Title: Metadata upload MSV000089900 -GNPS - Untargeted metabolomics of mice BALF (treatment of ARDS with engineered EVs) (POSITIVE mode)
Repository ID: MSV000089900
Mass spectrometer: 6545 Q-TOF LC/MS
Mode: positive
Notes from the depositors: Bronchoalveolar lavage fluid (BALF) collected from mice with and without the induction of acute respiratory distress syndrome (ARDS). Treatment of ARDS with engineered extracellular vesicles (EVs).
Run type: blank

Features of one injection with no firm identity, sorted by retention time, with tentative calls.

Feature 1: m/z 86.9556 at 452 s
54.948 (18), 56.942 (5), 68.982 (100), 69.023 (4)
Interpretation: Reads as inorganic or metal-containing ion. Estimated probability 0.80.

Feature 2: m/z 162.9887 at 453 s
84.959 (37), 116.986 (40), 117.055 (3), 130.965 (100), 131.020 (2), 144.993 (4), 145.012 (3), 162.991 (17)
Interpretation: Reads as inorganic or metal-containing ion. Estimated probability 0.80.

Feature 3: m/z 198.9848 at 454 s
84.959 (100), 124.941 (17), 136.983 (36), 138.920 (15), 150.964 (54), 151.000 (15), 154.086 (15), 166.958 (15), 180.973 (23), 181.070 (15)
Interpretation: Losses from the precursor: H2O to 180.973, CH4O to 166.958.
